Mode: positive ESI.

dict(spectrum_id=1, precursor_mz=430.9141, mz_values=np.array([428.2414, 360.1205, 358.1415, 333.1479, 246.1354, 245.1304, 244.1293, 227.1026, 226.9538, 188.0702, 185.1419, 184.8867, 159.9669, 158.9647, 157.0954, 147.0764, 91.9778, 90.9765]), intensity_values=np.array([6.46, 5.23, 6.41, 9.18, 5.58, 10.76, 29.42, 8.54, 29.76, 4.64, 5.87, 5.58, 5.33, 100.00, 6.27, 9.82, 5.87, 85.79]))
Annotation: Reads as inorganic or metal-containing ion. A better scan would help confirm this. RT 110 s.

dict(spectrum_id=2, precursor_mz=186.1135, mz_values=np.array([170.0605, 155.0599, 146.0846, 146.0608, 144.0801, 143.0729, 142.0649, 141.0561, 140.0529, 127.0525, 126.9657, 118.0644, 117.0578, 116.9706, 116.0597, 115.0547, 100.9545, 91.0532]), intensity_values=np.array([8.88, 9.70, 5.08, 16.81, 20.37, 75.59, 41.16, 4.65, 4.72, 6.30, 4.19, 100.00, 35.96, 7.69, 7.00, 50.73, 4.82, 28.86]), label=["", "", "", "", "", "", "", "C7H9O3+ (loss of C2H7N)", "", "", "", "C8H8N+ (loss of CH8O3)", "", "", "", "C9H7+ (loss of H9NO3)", "", "C7H7+ (loss of C2H9NO3)"])
Annotation: Tentative composition C9H16NO3+. RT 111 s.

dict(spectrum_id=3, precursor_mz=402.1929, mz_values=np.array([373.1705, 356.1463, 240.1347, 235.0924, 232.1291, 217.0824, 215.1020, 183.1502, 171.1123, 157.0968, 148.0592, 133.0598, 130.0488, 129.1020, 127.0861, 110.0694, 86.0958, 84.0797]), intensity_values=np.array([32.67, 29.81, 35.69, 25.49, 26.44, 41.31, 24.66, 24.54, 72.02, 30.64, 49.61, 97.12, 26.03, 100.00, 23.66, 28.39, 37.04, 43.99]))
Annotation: Small ions: 86.0958 C5H12N+, 84.0797 C5H10N+. Often a marker: 86.0958 (leucine or isoleucine immonium), 84.0797 (lysine or pipecolate immonium); isomers are possible. RT 115 s.

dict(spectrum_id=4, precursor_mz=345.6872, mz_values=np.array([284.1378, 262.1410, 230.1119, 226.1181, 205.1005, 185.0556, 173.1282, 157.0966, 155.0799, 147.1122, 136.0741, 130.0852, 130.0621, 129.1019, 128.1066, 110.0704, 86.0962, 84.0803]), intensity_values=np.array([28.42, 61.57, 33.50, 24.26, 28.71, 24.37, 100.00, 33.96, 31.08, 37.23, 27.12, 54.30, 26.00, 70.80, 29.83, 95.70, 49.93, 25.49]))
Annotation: Small ions: 86.0962 C5H12N+, 84.0803 C5H10N+. Often a marker: 86.0962 (leucine or isoleucine immonium), 84.0803 (lysine or pipecolate immonium); isomers are possible. RT 118 s.

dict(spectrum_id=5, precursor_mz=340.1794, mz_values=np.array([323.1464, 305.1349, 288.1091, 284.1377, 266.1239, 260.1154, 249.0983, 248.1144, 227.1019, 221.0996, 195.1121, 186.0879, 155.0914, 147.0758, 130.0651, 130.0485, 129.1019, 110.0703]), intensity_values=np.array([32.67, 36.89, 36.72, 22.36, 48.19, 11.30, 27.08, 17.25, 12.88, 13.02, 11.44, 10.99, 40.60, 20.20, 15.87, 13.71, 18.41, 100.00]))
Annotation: Reads as metal adduct ion. RT 119 s.

dict(spectrum_id=6, precursor_mz=502.2505, mz_values=np.array([298.1378, 263.1379, 244.1283, 229.1175, 226.0815, 217.0810, 202.1242, 201.1232, 199.0715, 197.1297, 189.0862, 188.1110, 187.1075, 171.0764, 167.0825, 143.0808, 129.1016, 126.0544]), intensity_values=np.array([5.99, 9.88, 6.41, 3.31, 4.31, 15.86, 4.33, 33.37, 14.32, 6.69, 11.23, 11.13, 100.00, 6.91, 4.28, 5.26, 4.81, 5.24]), label=["", "", "", "", "C9H12N3O4+", "C8H13N2O5+", "", "C9H17N2O3+", "C8H11N2O4+", "C10H17N2O2+", "C7H13N2O4+", "", "C8H15N2O3+", "C7H11N2O3+", "C8H11N2O2+", "C6H11N2O2+", "C6H13N2O+", "C6H8NO2+"])
Annotation: C21H36N5O9+; most likely C21H35N5O9 as [M+H]+. No structure assigned. A better scan would help confirm this. RT 120 s.

dict(spectrum_id=7, precursor_mz=375.2240, mz_values=np.array([312.1902, 229.1537, 217.0824, 205.1179, 199.1804, 185.0946, 181.0988, 171.1120, 167.0803, 157.0968, 155.0842, 143.1180, 132.0988, 129.1018, 110.0706, 102.0536, 86.0955, 84.0435]), intensity_values=np.array([43.33, 21.34, 14.92, 30.93, 29.69, 17.29, 26.03, 44.34, 14.87, 24.52, 22.85, 82.62, 14.97, 100.00, 16.99, 22.05, 62.26, 25.44]), label=["C15H26N3O4+ (loss of CH5NO2)", "C11H21N2O3+", "C8H13N2O5+", "C8H17N2O4+", "C11H23N2O+", "", "C9H13N2O2+", "C8H15N2O2+", "C8H11N2O2+", "C7H13N2O2+", "C12H11+", "C7H15N2O+", "", "C6H13N2O+", "C5H8N3+", "", "C5H12N+", "C4H6NO+"])
Annotation: Tentative composition C16H31N4O6+. RT 126 s.

dict(spectrum_id=8, precursor_mz=472.2393, mz_values=np.array([454.2274, 355.1581, 229.1544, 229.1179, 211.1070, 209.0917, 208.1090, 201.1214, 183.1131, 181.0967, 180.1124, 141.1016, 129.1011, 116.0698, 110.0693, 102.0544, 86.0964, 84.0449]), intensity_values=np.array([72.31, 37.72, 48.83, 44.07, 100.00, 55.27, 82.28, 28.71, 54.15, 59.67, 48.78, 30.74, 34.11, 34.67, 28.00, 30.52, 35.82, 30.40]), label=["C20H32N5O7+ (loss of H2O)", "C15H23N4O6+", "C11H21N2O3+", "C10H17N2O4+", "C10H15N2O3+", "C10H13N2O3+", "C10H14N3O2+", "", "C9H15N2O2+", "C9H13N2O2+", "C9H14N3O+", "C7H13N2O+", "", "C5H10NO2+", "", "C4H8NO2+", "C5H12N+", "C4H6NO+"])
Annotation: Tentative composition C20H34N5O8+. A better scan would help confirm this. RT 126 s.

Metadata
Source given for the study: environmental samples
MS platform: maXis
Preparation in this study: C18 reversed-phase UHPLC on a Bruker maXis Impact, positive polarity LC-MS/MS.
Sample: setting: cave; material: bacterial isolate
Title: Cave Bacteria Metabolic Profiling
Accession: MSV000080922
